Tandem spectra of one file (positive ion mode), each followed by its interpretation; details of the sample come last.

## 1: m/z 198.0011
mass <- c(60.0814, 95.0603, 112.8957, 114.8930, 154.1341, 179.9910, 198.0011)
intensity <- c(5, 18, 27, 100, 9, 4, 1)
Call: No confident match or formula. Elutes at 15 s.

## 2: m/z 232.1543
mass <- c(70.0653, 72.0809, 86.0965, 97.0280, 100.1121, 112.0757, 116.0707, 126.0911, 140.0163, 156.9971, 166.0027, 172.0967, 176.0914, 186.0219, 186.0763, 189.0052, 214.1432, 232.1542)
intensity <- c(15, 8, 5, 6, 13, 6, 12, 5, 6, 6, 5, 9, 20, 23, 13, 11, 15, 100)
ion <- c("C4H8N+", "C4H10N+", "C5H12N+", "C5H5O2+", "C6H14N+", "C6H10NO+", "C5H10NO2+", "C7H12NO+", NA, NA, NA, "C8H14NO3+ loss of C3H8O", "C7H14NO4+ loss of C4H8", NA, NA, NA, "C11H20NO3+ loss of H2O", "precursor")
Call: Tentative composition C11H22NO4+. Confidence 0.80. Elutes at 27 s.

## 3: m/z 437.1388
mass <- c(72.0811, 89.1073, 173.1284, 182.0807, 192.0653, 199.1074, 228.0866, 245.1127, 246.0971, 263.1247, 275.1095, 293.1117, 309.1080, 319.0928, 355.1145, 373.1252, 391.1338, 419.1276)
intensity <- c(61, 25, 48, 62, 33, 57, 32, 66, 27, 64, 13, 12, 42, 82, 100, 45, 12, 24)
ion <- c("C4H10N+", "C4H13N2+", "C8H17N2O2+", "C9H12NO3+", "C10H10NO3+", "C9H15N2O3+", "C10H14NO5+", "C10H17N2O5+", "C10H16NO6+", NA, "C7H19N2O9+", NA, "C14H17N2O6+", "C15H15N2O6+", "C15H19N2O8+ loss of CH6O4", "C15H21N2O9+ loss of CH2O2 + H2O", "C15H23N2O10+ loss of CH2O2", NA)
Call: [M+H]+ of C16H24N2O12; best candidate, uncertain: Rhizoferrin, O=C(O)CC(O)(CC(=O)NCCCCNC(=O)CC(O)(CC(=O)O)C(=O)O)C(=O)O. Class: Carboxylic acids and derivatives. Confidence 0.52. Elutes at 27 s.
Ranked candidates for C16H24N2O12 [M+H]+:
  Rhizoferrin, O=C(O)CC(O)(CC(=O)NCCCCNC(=O)CC(O)(CC(=O)O)C(=O)O)C(=O)O: 0.52
  O=C(CC(O)C(C(=O)O)C(=O)O)NCCCCNC(=O)CC(O)C(C(=O)O)C(=O)O: 0.10
  not listed: 0.38

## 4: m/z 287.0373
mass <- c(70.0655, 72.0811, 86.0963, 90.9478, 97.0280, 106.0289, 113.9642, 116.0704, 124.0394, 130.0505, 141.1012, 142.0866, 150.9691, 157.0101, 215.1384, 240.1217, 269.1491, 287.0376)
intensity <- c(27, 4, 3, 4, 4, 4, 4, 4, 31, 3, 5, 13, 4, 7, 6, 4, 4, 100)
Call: Fragments with one fitting formula: 124.0394 C6H6NO2+, 86.0963 C5H12N+, 72.0811 C4H10N+, 70.0655 C4H8N+. Commonly read as 70.0655 (proline immonium), though other structures fit. Elutes at 31 s.

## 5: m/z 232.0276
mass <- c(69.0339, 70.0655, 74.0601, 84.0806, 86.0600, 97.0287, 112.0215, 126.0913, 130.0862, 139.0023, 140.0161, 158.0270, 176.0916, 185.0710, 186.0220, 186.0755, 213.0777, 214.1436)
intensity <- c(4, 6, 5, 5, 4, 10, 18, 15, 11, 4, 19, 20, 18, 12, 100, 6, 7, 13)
ion <- c("C4H5O+", "C4H8N+", NA, "C5H10N+", NA, "C5H5O2+", "C5H6NS+", NA, NA, NA, "C6H6NOS+ loss of C2H4O4", "C6H8NO2S+ loss of C2H2O3", NA, NA, "C7H8NO3S+ loss of CH2O2", NA, NA, NA)
Call: C8H10NO5S+; most likely C8H9NO5S as [M+H]+. No structure assigned. Class: Carboxylic acids and derivatives. Confidence 0.79. Elutes at 32 s.
Ranked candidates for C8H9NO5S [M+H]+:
  O=C(O)C1CSC2(C(=O)O)CCC(=O)N12: 0.32
  not listed: 0.68

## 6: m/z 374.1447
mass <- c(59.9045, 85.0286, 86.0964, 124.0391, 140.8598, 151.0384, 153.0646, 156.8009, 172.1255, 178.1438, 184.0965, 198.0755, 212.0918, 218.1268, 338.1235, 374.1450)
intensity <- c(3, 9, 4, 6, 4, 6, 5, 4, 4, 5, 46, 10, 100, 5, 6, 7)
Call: Formula candidates: C16H24NO9+ (73% of fragment height). If right, neutral C16H20O9, [M+NH4]+. If C16H24NO9+: fragment formulas: 338.1235 C16H20NO7+, 212.0918 C10H14NO4+, 198.0755 C9H12NO4+, 184.0965 C9H14NO3+, 178.1438 C8H20NO3+, 151.0384 C8H7O3+, 85.0286 C4H5O2+. Neutral losses: C6H10O5 to 212.0918. Elutes at 37 s.

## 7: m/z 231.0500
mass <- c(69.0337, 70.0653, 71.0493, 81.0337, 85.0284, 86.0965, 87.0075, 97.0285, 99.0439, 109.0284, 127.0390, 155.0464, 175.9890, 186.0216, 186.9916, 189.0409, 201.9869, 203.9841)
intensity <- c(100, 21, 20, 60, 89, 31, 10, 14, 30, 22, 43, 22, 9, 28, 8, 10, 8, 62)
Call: Fragments with one fitting formula: 127.0390 C6H7O3+, 109.0284 C6H5O2+, 99.0439 C5H7O2+, 97.0285 C5H5O2+, 87.0075 C3H3O3+, 85.0284 C4H5O2+, 81.0337 C5H5O+, 71.0493 C4H7O+, 69.0337 C4H5O+. Elutes at 38 s.

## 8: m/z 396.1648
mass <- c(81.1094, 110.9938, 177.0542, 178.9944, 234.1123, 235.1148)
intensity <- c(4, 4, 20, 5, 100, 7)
ion <- c(NA, NA, "C10H9O3+", NA, "C13H16NO3+", NA)
Call: Tentative composition C19H26NO8+. Confidence 0.83. Elutes at 41 s.

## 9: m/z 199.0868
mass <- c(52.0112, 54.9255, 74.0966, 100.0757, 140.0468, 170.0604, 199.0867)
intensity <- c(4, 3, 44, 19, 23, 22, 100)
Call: Unassigned. Elutes at 97 s.

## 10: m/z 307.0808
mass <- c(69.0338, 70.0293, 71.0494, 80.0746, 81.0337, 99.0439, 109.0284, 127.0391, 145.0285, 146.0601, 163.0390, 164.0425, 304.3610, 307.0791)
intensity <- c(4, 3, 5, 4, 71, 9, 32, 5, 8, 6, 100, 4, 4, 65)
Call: Fragments with one fitting formula: 109.0284 C6H5O2+, 99.0439 C5H7O2+, 81.0337 C5H5O+. Elutes at 103 s.

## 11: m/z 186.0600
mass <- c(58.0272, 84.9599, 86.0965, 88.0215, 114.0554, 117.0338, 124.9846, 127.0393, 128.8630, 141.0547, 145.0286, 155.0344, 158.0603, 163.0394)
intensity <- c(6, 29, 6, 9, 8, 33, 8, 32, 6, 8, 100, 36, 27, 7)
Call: Fragments with one fitting formula: 114.0554 C5H8NO2+. Elutes at 109 s.

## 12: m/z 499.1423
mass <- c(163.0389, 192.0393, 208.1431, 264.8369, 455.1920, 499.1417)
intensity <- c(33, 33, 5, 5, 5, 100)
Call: Formula candidates: C20H28NaO13+ (75% of fragment height). Elutes at 121 s.

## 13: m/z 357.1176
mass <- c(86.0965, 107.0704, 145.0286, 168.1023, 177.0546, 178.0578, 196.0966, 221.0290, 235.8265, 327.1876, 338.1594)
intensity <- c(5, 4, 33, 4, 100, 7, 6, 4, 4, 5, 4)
ion <- c(NA, NA, "C9H5O2+", NA, "C10H9O3+", NA, NA, NA, NA, NA, NA)
Call: Tentative composition C16H21O9+. This ion alone may not settle the call. Confidence 0.85. Elutes at 153 s.

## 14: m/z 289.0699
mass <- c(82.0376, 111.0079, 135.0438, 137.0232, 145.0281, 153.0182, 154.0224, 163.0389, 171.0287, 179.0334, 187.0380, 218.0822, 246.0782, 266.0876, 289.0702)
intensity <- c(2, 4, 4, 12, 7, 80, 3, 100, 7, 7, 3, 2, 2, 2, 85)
ion <- c(NA, NA, NA, "C7H5O3+", "C9H5O2+", "C7H5O4+", NA, "C9H7O3+", "C7H7O5+", "C9H7O4+", NA, NA, NA, NA, "precursor")
Call: Likely Eriodictyol, O=C1CC(c2ccc(O)c(O)c2)Oc2cc(O)cc(O)c21 or a close isomer (C15H12O6, [M+H]+). Class: Linear 1,3-diarylpropanoids. Confidence 0.88. Elutes at 160 s.
Ranked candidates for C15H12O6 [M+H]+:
  Eriodictyol, O=C1CC(c2ccc(O)c(O)c2)Oc2cc(O)cc(O)c21: 0.31
  2',3,4,4',6'-pentahydroxychalcone, O=C(C=Cc1ccc(O)c(O)c1)c1c(O)cc(O)cc1O: 0.22
  not listed: 0.47

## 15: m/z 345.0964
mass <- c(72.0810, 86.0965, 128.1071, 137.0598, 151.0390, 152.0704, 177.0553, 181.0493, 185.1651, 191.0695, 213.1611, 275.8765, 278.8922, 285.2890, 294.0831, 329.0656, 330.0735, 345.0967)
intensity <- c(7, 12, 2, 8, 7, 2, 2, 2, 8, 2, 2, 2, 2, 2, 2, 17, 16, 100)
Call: Fragments with one fitting formula: 152.0704 C8H10NO2+, 137.0598 C8H9O2+, 128.1071 C7H14NO+, 86.0965 C5H12N+, 72.0810 C4H10N+. Commonly read as 86.0965 (leucine or isoleucine immonium), though other structures fit. Elutes at 180 s.

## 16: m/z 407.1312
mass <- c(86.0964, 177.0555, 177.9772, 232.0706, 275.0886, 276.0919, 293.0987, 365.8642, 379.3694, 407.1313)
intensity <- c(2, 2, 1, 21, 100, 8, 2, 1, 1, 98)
ion <- c(NA, NA, NA, "C11H13NaO4+•", "C13H16NaO5+", NA, NA, NA, NA, "precursor")
Call: Tentative composition C18H24NaO9+. Confidence 0.77. Elutes at 180 s.

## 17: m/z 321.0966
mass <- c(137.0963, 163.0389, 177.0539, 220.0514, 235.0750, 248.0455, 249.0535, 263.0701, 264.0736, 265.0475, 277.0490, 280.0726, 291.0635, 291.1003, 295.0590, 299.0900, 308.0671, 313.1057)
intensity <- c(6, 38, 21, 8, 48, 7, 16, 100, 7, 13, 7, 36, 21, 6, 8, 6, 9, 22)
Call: The ion is C16H17O7+. This scan alone may not settle the call. Some main peaks are unassigned, so the spectrum may be mixed. Elutes at 185 s.

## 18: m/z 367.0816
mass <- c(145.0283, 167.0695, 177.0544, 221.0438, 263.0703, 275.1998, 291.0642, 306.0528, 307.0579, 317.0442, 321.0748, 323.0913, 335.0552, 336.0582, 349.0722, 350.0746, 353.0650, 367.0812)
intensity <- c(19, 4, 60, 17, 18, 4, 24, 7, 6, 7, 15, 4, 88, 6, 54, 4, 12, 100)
ion <- c("C9H5O2+", NA, "C10H9O3+", "C11H9O5+", "C17H11O3+", NA, "C18H11O4+ loss of C2H4O3", NA, NA, NA, "C19H13O5+ loss of CH2O2", "C19H15O5+ loss of CO2", "C19H11O6+ loss of CH4O", NA, NA, NA, "C19H13O7+ loss of CH2", "precursor")
Call: C20H15O7+; most likely C20H14O7 as [M+H]+. No structure assigned. Confidence 0.85. Elutes at 193 s.

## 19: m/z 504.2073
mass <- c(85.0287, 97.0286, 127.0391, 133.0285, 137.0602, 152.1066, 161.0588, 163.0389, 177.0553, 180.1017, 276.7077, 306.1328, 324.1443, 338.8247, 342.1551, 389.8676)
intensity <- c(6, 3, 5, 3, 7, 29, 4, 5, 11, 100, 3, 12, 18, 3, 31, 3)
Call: Formula candidates: C22H34NO12+ (80% of fragment height). If right, neutral C22H30O12, [M+NH4]+. If C22H34NO12+: main product ions: 342.1551 C16H24NO7+, 324.1443 C16H22NO6+, 306.1328 C16H20NO5+, 180.1017 C10H14NO2+, 177.0553 C10H9O3+, 163.0389 C9H7O3+, 152.1066 C9H14NO+, 137.0602 C8H9O2+, 127.0391 C6H7O3+, 85.0287 C4H5O2+. Neutral losses: C6H10O5 to 342.1551, C6H12O6 to 324.1443, C12H20O10 to 180.1017. Elutes at 194 s.

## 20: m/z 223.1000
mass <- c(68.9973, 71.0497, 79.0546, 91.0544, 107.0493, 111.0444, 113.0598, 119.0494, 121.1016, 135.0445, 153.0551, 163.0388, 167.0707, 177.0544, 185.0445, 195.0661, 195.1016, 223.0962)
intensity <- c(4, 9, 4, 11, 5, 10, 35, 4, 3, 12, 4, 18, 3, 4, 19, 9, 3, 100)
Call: Fragments with one fitting formula: 121.1016 C9H13+, 91.0544 C7H7+, 79.0546 C6H7+, 71.0497 C4H7O+. Commonly read as 91.0544 (benzyl or tropylium), though other structures fit. Elutes at 198 s.

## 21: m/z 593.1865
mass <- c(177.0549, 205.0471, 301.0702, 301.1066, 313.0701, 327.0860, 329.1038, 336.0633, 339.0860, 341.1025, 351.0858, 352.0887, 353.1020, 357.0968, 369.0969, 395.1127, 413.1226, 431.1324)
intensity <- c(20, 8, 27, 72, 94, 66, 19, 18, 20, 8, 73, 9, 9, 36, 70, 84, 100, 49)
ion <- c("C10H9O3+", NA, "C16H13O6+", "C17H17O5+", "C17H13O6+", "C18H15O6+", NA, "C19H12O6+•", "C19H15O6+", "C19H17O6+", "C20H15O6+", NA, "C20H17O6+", "C19H17O7+", "C20H17O7+", "C22H19O7+", "C22H21O8+", "C22H23O9+")
Call: C28H33O14+; most likely C28H32O14 as [M+H]+. No structure assigned. Class: Flavonoids. Confidence 0.96. Elutes at 200 s.
Ranked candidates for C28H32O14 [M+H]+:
  COc1cc(-c2cc(=O)c3c(O)c(C4CC(O)C(O)C(C)O4)c(OC4OC(CO)C(O)C(O)C4O)cc3o2)ccc1O: 0.18
  Torosaflavone B 3'-O-glucopyranoside, COc1ccc(-c2cc(=O)c3c(O)c(C4CC(O)C(O)C(C)O4)c(O)cc3o2)cc1OC1OC(CO)C(O)C(O)C1O: 0.05
  not listed: 0.77

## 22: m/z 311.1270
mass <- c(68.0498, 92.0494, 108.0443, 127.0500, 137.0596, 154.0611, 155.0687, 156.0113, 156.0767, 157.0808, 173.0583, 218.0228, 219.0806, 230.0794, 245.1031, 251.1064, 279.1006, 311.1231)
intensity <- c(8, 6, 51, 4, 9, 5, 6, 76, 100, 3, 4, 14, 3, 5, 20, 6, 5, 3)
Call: Tentative composition C19H19O4+. This scan alone may not settle the call. Elutes at 216 s.

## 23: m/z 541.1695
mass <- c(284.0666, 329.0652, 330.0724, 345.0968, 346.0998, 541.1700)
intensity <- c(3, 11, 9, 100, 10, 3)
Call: Formula candidates: C28H29O11+ (92% of fragment height). If right, neutral C28H28O11, [M+H]+. If C28H29O11+: fragments: 345.0968 C18H17O7+, 329.0652 C17H13O7+. Elutes at 224 s.

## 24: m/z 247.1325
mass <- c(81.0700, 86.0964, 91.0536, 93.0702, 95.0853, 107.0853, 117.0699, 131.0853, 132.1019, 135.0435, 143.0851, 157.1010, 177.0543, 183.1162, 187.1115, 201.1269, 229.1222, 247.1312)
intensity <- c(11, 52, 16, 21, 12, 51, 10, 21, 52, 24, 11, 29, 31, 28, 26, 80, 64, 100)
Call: Neutral losses: H2O to 229.1222, CH2O2 to 201.1269, C2H4O2 to 187.1115, CH2O2 + H2O to 183.1162. Fragments with one fitting formula: 157.1010 C12H13+, 143.0851 C11H11+, 131.0853 C10H11+, 117.0699 C9H9+, 107.0853 C8H11+, 95.0853 C7H11+, 93.0702 C7H9+, 91.0536 C7H7+, 86.0964 C5H12N+, 81.0700 C6H9+. Commonly read as 91.0536 (benzyl or tropylium), 86.0964 (leucine or isoleucine immonium), though other structures fit. Elutes at 237 s.

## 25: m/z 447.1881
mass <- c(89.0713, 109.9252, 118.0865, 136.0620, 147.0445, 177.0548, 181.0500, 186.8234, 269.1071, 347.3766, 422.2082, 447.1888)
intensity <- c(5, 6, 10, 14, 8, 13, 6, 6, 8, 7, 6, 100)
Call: The ion is C24H28N2NaO5+. This ion alone may not settle the call. Elutes at 237 s.

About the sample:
Source given for the study: C57BL/6N
Instrument: Q Exactive
Run details: time: post stress; material: rodent bedding; extract: methanol-water (1:1); latitude and longitude as deposited: 42.06 N, 87.67 W; method: C18 reverse phase, positive mode, Q Exactive
Project: ONR Primary - Stool
Accession: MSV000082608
